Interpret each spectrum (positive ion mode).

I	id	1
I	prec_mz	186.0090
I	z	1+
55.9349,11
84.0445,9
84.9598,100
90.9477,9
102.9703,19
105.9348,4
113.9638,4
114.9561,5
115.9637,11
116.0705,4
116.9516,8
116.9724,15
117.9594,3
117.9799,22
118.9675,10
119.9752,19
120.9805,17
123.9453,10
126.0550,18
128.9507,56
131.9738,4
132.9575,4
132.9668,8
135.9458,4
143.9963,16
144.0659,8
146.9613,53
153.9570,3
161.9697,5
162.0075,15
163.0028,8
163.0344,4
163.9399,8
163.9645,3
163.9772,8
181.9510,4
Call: Reads as inorganic or metal-containing ion. Confidence 0.80. RT = 19 s

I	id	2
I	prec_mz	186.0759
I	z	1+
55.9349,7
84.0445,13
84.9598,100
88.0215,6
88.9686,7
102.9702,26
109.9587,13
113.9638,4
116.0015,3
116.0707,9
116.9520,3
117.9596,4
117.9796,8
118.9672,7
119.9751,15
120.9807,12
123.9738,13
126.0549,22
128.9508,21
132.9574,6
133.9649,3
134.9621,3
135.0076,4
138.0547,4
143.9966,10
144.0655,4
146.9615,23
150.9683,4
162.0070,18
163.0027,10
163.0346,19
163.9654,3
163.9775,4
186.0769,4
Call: Ion formula C8H12NO4+; adduct and structure open. A better scan would help confirm this. Much of the strong signal is not assigned to this ion. RT = 17 s

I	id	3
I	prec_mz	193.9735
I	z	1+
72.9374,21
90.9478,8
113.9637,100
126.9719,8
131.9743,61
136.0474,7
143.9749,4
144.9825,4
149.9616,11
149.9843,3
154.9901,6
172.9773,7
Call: Reads as inorganic or metal-containing ion. Confidence 0.80. RT = 271 s

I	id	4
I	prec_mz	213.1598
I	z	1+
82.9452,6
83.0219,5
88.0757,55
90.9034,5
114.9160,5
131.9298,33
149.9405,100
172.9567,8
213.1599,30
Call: Tentative composition C11H21N2O2+. The call may need more than this one scan. Much of the strong signal is not assigned to this ion. RT = 349 s

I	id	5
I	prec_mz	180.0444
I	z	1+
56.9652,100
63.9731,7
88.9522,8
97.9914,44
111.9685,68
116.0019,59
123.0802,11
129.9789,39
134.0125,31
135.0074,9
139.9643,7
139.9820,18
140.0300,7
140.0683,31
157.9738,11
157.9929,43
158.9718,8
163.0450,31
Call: Reads as calcium adduct ion (CaC6H10N3O+). Confidence 0.52. RT = 213 s

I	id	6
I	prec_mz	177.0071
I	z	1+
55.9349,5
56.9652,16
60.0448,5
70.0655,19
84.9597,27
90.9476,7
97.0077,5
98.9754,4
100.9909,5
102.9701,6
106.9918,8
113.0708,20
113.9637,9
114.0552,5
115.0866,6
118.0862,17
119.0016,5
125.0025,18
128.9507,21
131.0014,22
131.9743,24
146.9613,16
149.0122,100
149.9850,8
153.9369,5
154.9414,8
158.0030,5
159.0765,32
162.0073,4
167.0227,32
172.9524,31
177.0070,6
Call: Reads as inorganic or metal-containing ion. A better scan would help confirm this. Confidence 0.77. RT = 17 s

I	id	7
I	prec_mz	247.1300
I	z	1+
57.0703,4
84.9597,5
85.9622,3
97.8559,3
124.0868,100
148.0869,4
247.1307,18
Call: No confident match or formula. RT = 283 s

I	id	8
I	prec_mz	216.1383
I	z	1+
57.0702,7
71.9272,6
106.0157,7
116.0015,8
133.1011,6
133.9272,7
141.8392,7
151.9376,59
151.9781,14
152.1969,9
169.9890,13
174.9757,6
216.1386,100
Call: Ion formula C14H18NO+; adduct and structure open. A better scan would help confirm this. RT = 306 s

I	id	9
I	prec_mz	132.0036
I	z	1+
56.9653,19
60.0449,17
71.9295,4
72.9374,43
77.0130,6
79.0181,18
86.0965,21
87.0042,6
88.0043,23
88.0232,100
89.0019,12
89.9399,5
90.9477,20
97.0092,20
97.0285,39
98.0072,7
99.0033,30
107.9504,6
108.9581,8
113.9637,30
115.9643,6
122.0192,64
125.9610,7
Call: Not annotated. RT = 163 s

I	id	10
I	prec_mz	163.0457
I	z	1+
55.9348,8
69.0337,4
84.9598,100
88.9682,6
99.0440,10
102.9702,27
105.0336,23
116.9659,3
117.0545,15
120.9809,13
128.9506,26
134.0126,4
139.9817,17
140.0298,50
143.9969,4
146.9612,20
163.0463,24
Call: Unknown. RT = 25 s

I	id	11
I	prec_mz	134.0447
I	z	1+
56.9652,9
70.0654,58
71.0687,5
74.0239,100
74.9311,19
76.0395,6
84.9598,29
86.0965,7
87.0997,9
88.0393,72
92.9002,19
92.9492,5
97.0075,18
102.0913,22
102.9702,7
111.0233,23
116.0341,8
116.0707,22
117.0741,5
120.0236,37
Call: Likely Aspartic acid, NC(CC(=O)O)C(=O)O (C4H7NO4, [M+H]+). RT = 16 s

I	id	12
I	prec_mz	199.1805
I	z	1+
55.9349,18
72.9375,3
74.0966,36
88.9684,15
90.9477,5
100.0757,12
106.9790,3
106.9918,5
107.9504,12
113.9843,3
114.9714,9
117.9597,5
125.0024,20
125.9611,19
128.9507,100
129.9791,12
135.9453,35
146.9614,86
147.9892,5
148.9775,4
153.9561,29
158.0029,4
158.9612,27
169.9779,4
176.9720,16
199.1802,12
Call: Reads as inorganic or metal-containing ion. Confidence 0.80. RT = 358 s

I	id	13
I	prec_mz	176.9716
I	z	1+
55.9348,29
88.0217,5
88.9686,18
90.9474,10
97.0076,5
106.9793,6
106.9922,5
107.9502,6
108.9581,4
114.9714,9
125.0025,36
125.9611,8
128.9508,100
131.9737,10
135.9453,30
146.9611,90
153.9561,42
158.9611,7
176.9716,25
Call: Reads as inorganic or metal-containing ion. Confidence 0.80. RT = 216 s

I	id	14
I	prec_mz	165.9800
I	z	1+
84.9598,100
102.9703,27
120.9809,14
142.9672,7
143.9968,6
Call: Reads as inorganic or metal-containing ion. Confidence 0.80. RT = 158 s

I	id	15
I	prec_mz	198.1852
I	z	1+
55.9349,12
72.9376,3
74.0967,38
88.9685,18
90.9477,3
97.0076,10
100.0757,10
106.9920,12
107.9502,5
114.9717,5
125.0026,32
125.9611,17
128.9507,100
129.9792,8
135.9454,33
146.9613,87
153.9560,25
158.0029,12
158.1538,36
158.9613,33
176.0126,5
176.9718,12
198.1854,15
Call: Ion formula C12H24NO+; adduct and structure open. A better scan would help confirm this. Much of the strong signal is not assigned to this ion. RT = 273 s

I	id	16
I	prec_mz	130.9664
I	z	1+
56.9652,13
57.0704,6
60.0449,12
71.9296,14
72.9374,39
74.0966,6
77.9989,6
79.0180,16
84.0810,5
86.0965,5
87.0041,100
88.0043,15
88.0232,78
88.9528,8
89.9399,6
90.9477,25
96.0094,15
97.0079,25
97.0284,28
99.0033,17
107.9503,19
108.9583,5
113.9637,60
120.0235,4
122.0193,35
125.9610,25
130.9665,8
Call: Reads as iron adduct ion (FeC2H5NO2+). Confidence 0.97. RT = 139 s

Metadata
Instrument: Q Exactive
Sample metadata: run type: blank; method: C18 reversed-phase, positive mode, Q Exactive
Study: SEED - - part 1 Jan 2018
